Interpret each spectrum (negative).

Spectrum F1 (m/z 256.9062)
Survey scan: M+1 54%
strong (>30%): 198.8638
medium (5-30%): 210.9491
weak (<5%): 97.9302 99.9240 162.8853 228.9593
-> Likely inorganic or metal-containing ion. This scan alone may not settle the call. Confidence 0.78. RT = 415 s CE 21.5.

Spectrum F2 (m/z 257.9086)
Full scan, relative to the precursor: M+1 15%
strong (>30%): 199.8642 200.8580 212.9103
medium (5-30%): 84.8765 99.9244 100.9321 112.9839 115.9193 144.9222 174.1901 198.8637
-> Likely inorganic or metal-containing ion. Confidence 0.80. RT = 416 s CE 21.5.

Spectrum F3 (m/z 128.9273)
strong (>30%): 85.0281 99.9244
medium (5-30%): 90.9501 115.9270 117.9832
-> Likely inorganic or metal-containing ion. Confidence 0.65. The spectrum may be mixed. RT = 416 s CE 21.5.

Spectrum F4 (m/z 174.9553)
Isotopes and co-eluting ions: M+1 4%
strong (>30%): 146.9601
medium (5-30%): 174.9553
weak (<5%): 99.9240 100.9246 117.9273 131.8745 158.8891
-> Likely inorganic or metal-containing ion. Confidence 0.80. RT = 417 s CE 21.5.

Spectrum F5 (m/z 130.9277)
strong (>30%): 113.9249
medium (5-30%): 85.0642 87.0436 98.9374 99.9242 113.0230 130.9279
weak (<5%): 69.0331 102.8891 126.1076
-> Likely inorganic or metal-containing ion. Confidence 0.80. RT = 417 s CE 21.5.

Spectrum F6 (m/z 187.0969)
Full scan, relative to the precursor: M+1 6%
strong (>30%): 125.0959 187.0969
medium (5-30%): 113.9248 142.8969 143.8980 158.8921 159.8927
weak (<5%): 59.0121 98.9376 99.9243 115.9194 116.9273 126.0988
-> Likely inorganic or metal-containing ion. This scan alone may not settle the call. Confidence 0.78. RT = 417 s CE 21.5.

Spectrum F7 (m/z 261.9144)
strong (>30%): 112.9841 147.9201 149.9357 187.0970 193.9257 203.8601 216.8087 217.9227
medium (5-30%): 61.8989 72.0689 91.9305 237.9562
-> Likely inorganic or metal-containing ion. Confidence 0.80. RT = 417 s CE 21.5.

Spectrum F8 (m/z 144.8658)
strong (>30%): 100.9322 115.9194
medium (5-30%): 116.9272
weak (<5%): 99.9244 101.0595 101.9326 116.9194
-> Likely inorganic or metal-containing ion. Confidence 0.80. The spectrum may be mixed. RT = 417 s CE 21.5.

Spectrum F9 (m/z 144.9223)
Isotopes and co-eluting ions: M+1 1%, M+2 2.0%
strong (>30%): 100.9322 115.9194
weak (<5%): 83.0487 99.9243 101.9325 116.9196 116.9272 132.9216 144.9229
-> Likely inorganic or metal-containing ion. Confidence 0.80. RT = 418 s CE 21.5.

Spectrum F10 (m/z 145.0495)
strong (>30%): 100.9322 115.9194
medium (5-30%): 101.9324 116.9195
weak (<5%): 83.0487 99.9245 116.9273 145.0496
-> Likely inorganic or metal-containing ion. Confidence 0.80. The spectrum may be mixed. RT = 418 s CE 21.5.

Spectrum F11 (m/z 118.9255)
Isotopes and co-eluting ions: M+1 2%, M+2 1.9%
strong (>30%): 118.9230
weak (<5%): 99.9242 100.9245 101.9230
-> Likely inorganic or metal-containing ion. Confidence 0.80. RT = 418 s CE 21.5.

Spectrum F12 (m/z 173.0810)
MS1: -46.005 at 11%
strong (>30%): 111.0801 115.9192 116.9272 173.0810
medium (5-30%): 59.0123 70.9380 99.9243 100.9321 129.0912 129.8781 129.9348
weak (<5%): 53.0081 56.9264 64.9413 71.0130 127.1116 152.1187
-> Likely inorganic or metal-containing ion. This scan alone may not settle the call. Confidence 0.78. RT = 418 s CE 21.5.

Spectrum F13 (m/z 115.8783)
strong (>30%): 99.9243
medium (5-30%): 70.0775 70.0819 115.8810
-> Likely inorganic or metal-containing ion. This scan alone may not settle the call. Confidence 0.78. The spectrum may be mixed. RT = 418 s CE 21.5.

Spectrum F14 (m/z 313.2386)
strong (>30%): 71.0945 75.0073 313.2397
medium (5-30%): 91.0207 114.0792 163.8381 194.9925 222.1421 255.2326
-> C18H33O4-; most likely C18H34O4 as [M-H]-. No structure assigned. RT = 419 s CE 21.5.

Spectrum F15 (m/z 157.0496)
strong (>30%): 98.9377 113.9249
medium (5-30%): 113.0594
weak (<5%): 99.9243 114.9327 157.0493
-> Likely inorganic or metal-containing ion. Confidence 0.80. The spectrum may be mixed. RT = 419 s CE 21.5.

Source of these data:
Organism: Solanum lycopersicum
Mass spectrometer: Thermo Q Exactive Plus Orbitrap
Extract: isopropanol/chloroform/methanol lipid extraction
Strain: Moneymaker
Method: C30 reversed phase, negative mode
Material: roots
Treatment: hypoxia (48 h waterlogging)
Data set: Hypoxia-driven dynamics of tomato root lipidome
